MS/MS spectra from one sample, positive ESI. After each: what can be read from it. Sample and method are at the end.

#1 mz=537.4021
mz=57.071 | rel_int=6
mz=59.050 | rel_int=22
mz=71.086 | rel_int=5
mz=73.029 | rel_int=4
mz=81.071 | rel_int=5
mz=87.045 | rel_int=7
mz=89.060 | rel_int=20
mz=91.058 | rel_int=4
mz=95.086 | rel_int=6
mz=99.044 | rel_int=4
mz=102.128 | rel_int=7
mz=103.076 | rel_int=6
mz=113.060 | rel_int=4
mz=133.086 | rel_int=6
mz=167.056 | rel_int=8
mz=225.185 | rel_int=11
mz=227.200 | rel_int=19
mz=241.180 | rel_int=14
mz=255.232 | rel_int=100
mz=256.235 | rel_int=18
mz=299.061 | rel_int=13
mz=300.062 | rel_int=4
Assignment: Small ions: 102.128 C6H16N+, 89.060 C4H9O2+, 87.045 C4H7O2+, 71.086 C5H11+, 59.050 C3H7O+, 57.071 C4H9+. Formula candidates: C28H57O9+ 0.26. Elutes at 30.3 min.

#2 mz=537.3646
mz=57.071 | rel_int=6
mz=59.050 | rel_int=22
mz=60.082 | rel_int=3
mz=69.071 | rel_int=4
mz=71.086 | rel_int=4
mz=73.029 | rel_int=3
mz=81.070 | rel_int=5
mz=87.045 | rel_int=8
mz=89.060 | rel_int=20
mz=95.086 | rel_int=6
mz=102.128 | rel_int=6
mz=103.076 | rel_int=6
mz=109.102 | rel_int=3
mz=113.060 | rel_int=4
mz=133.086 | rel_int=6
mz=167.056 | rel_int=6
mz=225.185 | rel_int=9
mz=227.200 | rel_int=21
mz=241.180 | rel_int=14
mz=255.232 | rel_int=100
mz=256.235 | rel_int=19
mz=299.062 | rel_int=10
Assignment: Small ions: 102.128 C6H16N+, 89.060 C4H9O2+, 87.045 C4H7O2+, 59.050 C3H7O+, 57.071 C4H9+. Elutes at 30.3 min.

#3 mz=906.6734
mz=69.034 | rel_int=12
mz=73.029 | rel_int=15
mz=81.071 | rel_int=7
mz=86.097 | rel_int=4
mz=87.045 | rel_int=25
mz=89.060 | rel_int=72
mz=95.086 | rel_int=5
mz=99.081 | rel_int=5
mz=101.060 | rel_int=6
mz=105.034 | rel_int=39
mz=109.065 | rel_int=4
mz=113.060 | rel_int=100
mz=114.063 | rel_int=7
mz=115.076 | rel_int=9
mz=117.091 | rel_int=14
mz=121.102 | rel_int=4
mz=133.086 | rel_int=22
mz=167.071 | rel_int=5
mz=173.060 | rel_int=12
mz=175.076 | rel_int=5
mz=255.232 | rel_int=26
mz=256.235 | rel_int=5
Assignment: Small ions: 89.060 C4H9O2+, 87.045 C4H7O2+, 81.071 C6H9+, 73.029 C3H5O2+. Elutes at 30.1 min.

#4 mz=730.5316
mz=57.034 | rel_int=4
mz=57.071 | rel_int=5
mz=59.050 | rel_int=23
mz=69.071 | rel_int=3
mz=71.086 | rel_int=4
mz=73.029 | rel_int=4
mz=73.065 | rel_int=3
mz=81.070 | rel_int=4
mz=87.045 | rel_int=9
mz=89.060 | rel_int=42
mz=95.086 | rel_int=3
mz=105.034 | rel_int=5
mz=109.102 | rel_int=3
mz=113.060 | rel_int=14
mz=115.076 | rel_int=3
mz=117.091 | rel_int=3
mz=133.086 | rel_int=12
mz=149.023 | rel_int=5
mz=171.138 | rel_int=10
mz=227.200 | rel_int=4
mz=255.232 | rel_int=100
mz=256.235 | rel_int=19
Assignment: Tentatively CCCCCCCCCCCCCC(=O)OCCOCCOCCOCCOCCOCCOCCOCCOCCOCCOCCO or a related isomer (C36H72O13, [M+NH4]+). Likely class: Fatty Acyls. Elutes at 30.2 min.
Peaks:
  255.232 = C16H31O2+
  227.200 = C14H27O2+
  171.138 = C10H19O2+
  113.060 = C6H9O2+
  105.034 = C7H5O+
  89.060 = C4H9O2+
  87.045 = C4H7O2+
  73.029 = C3H5O2+
  71.086 = C5H11+
  59.050 = C3H7O+
  57.071 = C4H9+
Possible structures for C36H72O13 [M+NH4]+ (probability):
  CCCCCCCCCCCCCC(=O)OCCOCCOCCOCCOCCOCCOCCOCCOCCOCCOCCO: 0.41
  something else: 0.59

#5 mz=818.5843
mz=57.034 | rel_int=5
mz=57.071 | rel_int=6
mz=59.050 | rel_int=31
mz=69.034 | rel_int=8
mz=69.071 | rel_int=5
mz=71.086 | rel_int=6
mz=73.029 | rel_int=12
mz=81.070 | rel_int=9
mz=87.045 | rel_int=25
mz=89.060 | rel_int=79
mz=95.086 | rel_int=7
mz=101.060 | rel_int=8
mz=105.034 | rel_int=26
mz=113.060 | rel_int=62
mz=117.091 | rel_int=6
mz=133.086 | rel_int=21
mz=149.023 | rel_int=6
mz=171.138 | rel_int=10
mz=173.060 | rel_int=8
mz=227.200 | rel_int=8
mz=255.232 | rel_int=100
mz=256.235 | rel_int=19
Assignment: Best ion formula, uncertain: C40H84NO15+. Elutes at 30.1 min.
Peaks:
  255.232 = C16H31O2+
  227.200 = C14H27O2+
  171.138 = C10H19O2+
  117.091 = C6H13O2+
  113.060 = C6H9O2+
  105.034 = C7H5O+
  101.060 = C5H9O2+
  95.086 = C7H11+
  89.060 = C4H9O2+
  87.045 = C4H7O2+
  81.070 = C6H9+
  73.029 = C3H5O2+
  71.086 = C5H11+
  69.071 = C5H9+
  69.034 = C4H5O+
  59.050 = C3H7O+
  57.071 = C4H9+
  57.034 = C3H5O+
Possible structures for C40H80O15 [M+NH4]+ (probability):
  CCCCCCCCCCCCCC(=O)OCCOCCOCCOCCOCCOCCOCCOCCOCCOCCOCCOCCOCCO: 0.28
  something else: 0.72

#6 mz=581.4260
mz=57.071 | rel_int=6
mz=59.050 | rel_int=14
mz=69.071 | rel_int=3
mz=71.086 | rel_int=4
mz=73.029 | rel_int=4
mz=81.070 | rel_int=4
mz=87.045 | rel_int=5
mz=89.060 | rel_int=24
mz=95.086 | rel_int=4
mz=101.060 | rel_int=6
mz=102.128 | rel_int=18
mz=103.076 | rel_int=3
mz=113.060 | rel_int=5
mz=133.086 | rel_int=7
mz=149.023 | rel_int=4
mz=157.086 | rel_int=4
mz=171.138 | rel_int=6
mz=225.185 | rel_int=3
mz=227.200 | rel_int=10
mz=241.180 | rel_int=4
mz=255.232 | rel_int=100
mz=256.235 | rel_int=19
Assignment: Small ions: 102.128 C6H16N+, 89.060 C4H9O2+, 87.045 C4H7O2+, 59.050 C3H7O+, 57.071 C4H9+. Formula candidates: C31H57N4O6+ 0.13. Elutes at 30.3 min.

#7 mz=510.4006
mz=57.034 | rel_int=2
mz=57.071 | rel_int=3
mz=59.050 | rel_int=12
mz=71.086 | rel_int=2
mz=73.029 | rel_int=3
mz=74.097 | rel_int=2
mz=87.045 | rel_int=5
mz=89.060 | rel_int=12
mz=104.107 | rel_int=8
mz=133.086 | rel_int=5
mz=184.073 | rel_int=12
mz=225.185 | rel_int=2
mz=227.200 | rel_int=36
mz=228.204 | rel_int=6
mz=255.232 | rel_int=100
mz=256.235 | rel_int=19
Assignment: Tentatively CCCCCCCCCCCCCC(=O)OCCOCCOCCOCCOCCOCCO or a related isomer (C26H52O8, [M+NH4]+). Elutes at 30.1 min.
Peaks:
  255.232 = C16H31O2+
  227.200 = C14H27O2+
  89.060 = C4H9O2+
  87.045 = C4H7O2+
  59.050 = C3H7O+
Possible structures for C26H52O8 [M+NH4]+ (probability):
  CCCCCCCCCCCCCC(=O)OCCOCCOCCOCCOCCOCCO: 0.64
  something else: 0.36

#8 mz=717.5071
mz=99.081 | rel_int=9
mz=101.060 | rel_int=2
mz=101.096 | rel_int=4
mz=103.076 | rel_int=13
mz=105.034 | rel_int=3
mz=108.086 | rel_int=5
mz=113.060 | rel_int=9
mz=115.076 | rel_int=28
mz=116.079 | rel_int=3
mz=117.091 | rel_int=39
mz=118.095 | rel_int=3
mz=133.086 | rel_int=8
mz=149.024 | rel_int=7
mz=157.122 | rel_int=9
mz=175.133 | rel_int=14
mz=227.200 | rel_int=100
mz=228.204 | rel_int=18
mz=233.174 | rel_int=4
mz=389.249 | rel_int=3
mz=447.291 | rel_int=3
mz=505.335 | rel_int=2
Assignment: Formula candidates: C39H74O9P+ 0.19. Elutes at 30.1 min.

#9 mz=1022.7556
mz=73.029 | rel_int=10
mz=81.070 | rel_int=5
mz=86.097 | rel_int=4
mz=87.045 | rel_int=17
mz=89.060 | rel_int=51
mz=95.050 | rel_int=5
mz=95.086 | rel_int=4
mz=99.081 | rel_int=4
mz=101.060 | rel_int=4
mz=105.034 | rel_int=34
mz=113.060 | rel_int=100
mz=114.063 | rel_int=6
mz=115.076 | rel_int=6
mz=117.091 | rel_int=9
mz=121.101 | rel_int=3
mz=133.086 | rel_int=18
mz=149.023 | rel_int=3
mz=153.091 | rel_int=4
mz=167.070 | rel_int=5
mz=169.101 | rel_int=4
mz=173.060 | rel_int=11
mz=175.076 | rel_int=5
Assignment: Best ion formula, uncertain: C51H108NO18+. The call may need more than this one scan. Elutes at 30.1 min.
Peaks:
  175.076 = C11H11O2+
  169.101 = C13H13+
  167.070 = C9H11O3+
  117.091 = C6H13O2+
  115.076 = C6H11O2+
  113.060 = C6H9O2+
  105.034 = C7H5O+
  99.081 = C6H11O+
  95.050 = C6H7O+
  89.060 = C4H9O2+
  87.045 = C4H7O2+
  81.070 = C6H9+
  73.029 = C3H5O2+

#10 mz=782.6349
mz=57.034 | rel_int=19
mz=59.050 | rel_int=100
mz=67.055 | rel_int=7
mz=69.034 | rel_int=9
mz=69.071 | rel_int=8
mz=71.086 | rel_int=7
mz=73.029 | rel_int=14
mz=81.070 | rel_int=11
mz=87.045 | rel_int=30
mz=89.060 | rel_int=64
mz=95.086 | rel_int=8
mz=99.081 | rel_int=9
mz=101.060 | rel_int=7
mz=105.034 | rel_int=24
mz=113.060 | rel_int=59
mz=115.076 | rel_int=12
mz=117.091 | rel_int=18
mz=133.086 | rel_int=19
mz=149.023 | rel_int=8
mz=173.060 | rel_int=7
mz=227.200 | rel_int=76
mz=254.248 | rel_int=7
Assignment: Small ions: 89.060 C4H9O2+, 87.045 C4H7O2+, 73.029 C3H5O2+, 71.086 C5H11+, 69.071 C5H9+, 67.055 C5H7+, 59.050 C3H7O+, 57.034 C3H5O+. Elutes at 30.1 min.

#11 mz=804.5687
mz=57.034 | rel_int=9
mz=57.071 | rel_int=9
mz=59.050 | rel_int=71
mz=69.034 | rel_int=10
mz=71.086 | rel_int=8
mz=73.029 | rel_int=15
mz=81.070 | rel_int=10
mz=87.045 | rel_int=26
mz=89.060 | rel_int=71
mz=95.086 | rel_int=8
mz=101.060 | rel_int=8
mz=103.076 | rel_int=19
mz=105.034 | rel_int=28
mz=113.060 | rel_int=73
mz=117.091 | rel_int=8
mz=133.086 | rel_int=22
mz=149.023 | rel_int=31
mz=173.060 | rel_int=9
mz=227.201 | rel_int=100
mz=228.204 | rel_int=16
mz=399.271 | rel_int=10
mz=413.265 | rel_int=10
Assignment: Tentatively CCCCCCCCCCCC(=O)OCCOCCOCCOCCOCCOCCOCCOCCOCCOCCOCCOCCOCCOC or a related isomer (C39H78O15, [M+NH4]+). Elutes at 30.2 min.
Peaks:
  227.201 = C14H27O2+
  117.091 = C6H13O2+
  113.060 = C6H9O2+
  105.034 = C7H5O+
  103.076 = C5H11O2+
  101.060 = C5H9O2+
  95.086 = C7H11+
  89.060 = C4H9O2+
  87.045 = C4H7O2+
  81.070 = C6H9+
  73.029 = C3H5O2+
  71.086 = C5H11+
  69.034 = C4H5O+
  59.050 = C3H7O+
  57.071 = C4H9+
  57.034 = C3H5O+
Possible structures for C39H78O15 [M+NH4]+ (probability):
  CCCCCCCCCCCC(=O)OCCOCCOCCOCCOCCOCCOCCOCCOCCOCCOCCOCCOCCOC: 0.67
  something else: 0.33

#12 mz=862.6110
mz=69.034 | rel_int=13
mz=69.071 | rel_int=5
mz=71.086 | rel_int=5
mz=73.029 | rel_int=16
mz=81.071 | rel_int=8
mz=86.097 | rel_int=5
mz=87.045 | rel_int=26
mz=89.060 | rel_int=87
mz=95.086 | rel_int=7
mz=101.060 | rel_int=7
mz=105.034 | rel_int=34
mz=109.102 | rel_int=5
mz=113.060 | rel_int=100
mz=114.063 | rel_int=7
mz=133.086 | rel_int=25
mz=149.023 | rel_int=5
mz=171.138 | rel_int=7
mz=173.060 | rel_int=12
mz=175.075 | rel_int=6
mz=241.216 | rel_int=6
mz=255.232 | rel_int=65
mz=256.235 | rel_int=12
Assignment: Small ions: 89.060 C4H9O2+, 87.045 C4H7O2+, 81.071 C6H9+, 73.029 C3H5O2+, 71.086 C5H11+, 69.071 C5H9+. Elutes at 30.3 min.

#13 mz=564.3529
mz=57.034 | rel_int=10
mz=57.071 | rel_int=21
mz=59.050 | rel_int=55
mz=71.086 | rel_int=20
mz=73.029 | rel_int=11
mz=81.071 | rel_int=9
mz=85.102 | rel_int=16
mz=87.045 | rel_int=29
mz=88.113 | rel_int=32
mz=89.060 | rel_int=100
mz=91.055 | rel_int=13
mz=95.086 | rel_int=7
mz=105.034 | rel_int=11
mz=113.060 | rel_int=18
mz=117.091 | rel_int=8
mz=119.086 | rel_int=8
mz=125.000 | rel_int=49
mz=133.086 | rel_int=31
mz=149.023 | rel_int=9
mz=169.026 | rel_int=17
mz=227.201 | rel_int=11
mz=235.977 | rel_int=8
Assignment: Best ion formula, uncertain: C24H55NO11P+. Elutes at 30.3 min.
Peaks:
  227.201 = C14H27O2+
  169.026 = C4H10O5P+
  125.000 = C2H6O4P+
  119.086 = C9H11+
  117.091 = C6H13O2+
  113.060 = C6H9O2+
  105.034 = C7H5O+
  95.086 = C7H11+
  91.055 = C7H7+
  89.060 = C4H9O2+
  87.045 = C4H7O2+
  85.102 = C6H13+
  81.071 = C6H9+
  73.029 = C3H5O2+
  71.086 = C5H11+
  59.050 = C3H7O+
  57.071 = C4H9+
  57.034 = C3H5O+

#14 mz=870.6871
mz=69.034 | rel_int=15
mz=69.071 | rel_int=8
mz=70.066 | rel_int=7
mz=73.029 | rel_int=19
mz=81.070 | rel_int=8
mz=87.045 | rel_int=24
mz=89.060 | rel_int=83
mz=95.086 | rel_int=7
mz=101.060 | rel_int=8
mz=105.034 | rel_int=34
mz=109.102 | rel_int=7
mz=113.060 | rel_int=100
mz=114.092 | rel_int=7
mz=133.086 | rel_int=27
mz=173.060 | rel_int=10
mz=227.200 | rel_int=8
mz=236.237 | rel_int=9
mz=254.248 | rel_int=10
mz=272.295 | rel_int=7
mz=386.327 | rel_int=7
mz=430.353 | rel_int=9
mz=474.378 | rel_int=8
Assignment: Small ions: 89.060 C4H9O2+, 87.045 C4H7O2+, 73.029 C3H5O2+, 70.066 C4H8N+, 69.071 C5H9+. Elutes at 30.3 min.

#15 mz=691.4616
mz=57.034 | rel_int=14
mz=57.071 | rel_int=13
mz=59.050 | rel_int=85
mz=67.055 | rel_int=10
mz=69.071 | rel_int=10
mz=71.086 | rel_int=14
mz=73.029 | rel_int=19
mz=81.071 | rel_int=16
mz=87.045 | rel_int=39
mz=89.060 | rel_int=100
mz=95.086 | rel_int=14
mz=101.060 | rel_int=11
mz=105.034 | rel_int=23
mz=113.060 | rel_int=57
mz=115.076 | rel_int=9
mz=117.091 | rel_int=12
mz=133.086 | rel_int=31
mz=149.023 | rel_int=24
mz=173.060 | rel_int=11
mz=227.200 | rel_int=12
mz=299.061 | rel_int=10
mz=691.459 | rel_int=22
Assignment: Small ions: 89.060 C4H9O2+, 87.045 C4H7O2+, 81.071 C6H9+, 73.029 C3H5O2+, 71.086 C5H11+, 69.071 C5H9+, 67.055 C5H7+, 59.050 C3H7O+, 57.071 C4H9+, 57.034 C3H5O+. Formula candidates: C36H67O12+ 0.14. Elutes at 30.2 min.

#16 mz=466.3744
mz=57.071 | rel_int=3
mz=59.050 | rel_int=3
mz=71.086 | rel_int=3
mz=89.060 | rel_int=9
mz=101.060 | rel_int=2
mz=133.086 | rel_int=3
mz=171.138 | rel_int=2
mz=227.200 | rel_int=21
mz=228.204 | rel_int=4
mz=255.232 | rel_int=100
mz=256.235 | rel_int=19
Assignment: Tentatively CCCCCCCCCCCCCC(=O)OCCOCCOCCOCCOCCO or a related isomer (C24H48O7, [M+NH4]+). Elutes at 30.1 min.
Peaks:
  255.232 = C16H31O2+
  227.200 = C14H27O2+
Possible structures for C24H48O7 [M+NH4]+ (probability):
  CCCCCCCCCCCCCC(=O)OCCOCCOCCOCCOCCO: 0.62
  something else: 0.38

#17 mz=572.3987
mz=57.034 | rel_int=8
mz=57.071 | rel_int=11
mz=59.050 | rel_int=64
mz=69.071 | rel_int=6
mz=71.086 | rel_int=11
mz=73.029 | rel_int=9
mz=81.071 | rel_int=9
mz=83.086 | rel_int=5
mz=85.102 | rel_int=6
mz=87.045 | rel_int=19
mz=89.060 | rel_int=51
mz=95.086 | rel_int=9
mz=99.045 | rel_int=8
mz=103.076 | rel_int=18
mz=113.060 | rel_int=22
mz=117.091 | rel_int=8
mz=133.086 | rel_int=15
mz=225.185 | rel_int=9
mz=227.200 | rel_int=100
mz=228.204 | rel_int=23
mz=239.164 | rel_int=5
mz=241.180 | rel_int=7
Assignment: Small ions: 89.060 C4H9O2+, 87.045 C4H7O2+, 85.102 C6H13+, 83.086 C6H11+, 81.071 C6H9+, 73.029 C3H5O2+, 71.086 C5H11+, 69.071 C5H9+, 59.050 C3H7O+, 57.071 C4H9+, 57.034 C3H5O+. Elutes at 30.1 min.

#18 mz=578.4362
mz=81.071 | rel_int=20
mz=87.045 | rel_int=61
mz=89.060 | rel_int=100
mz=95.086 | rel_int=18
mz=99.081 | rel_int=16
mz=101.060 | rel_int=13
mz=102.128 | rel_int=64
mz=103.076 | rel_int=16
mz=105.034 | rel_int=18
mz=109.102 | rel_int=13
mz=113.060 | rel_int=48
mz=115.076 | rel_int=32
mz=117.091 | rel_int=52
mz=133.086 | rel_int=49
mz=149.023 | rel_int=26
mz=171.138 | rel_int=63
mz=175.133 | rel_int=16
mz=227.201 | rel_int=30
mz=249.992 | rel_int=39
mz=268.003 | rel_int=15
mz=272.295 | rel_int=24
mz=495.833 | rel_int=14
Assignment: Small ions: 102.128 C6H16N+, 89.060 C4H9O2+, 87.045 C4H7O2+, 81.071 C6H9+. Elutes at 30.1 min.

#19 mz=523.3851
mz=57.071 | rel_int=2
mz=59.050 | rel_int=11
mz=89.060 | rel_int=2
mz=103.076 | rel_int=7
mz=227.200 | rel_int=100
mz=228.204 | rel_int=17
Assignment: Tentatively CCCCCCCCCCCC(=O)OCCOCCOCCOCCOCCOCCOCCOC or a related isomer (C27H54O9, [M+H]+). Elutes at 30.3 min.
Peaks:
  227.200 = C14H27O2+
  103.076 = C5H11O2+
  59.050 = C3H7O+
Possible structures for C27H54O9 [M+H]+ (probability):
  CCCCCCCCCCCC(=O)OCCOCCOCCOCCOCCOCCOCCOC: 0.39
  something else: 0.61

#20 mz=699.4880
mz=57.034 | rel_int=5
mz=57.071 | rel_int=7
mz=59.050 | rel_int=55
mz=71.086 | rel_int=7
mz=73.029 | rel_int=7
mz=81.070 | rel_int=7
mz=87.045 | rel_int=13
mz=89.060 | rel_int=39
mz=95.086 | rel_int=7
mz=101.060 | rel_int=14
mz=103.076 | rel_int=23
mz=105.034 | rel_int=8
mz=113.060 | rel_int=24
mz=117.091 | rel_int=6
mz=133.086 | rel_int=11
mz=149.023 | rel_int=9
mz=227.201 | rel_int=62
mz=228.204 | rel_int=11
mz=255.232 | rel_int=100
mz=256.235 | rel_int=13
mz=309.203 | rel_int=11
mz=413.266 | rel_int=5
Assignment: Small ions: 89.060 C4H9O2+, 87.045 C4H7O2+, 81.070 C6H9+, 73.029 C3H5O2+, 71.086 C5H11+, 59.050 C3H7O+, 57.071 C4H9+, 57.034 C3H5O+. Formula candidates: C35H71O13+ 0.28. Elutes at 30.3 min.

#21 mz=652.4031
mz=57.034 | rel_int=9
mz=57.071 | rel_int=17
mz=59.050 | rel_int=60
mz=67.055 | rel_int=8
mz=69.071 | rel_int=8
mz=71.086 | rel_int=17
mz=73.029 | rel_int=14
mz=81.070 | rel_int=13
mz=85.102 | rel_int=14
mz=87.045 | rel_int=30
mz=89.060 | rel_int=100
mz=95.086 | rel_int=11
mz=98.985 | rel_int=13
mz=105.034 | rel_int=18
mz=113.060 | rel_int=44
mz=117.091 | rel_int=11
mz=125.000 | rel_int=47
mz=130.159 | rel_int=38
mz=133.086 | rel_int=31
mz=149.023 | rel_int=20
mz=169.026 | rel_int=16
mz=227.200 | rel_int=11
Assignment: Small ions: 130.159 C8H20N+, 89.060 C4H9O2+, 87.045 C4H7O2+, 85.102 C6H13+, 73.029 C3H5O2+, 71.086 C5H11+, 69.071 C5H9+, 67.055 C5H7+, 59.050 C3H7O+, 57.071 C4H9+, 57.034 C3H5O+. Elutes at 30.2 min.

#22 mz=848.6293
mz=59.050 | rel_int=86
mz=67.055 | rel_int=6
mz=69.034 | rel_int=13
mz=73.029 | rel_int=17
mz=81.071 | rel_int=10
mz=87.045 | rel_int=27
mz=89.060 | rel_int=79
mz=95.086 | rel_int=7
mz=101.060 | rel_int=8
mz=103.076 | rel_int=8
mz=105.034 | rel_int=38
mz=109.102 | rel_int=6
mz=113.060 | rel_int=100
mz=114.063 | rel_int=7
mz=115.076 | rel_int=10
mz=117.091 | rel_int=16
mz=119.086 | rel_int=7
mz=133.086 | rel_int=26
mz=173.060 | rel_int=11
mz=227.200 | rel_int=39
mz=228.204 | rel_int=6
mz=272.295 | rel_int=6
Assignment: Small ions: 89.060 C4H9O2+, 87.045 C4H7O2+, 81.071 C6H9+, 73.029 C3H5O2+, 67.055 C5H7+, 59.050 C3H7O+. Elutes at 30.3 min.

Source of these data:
Organism or sample type: Theonella swinhoei
Acquired on: Q Exactive
Strain: yellow chemotype
Dataset: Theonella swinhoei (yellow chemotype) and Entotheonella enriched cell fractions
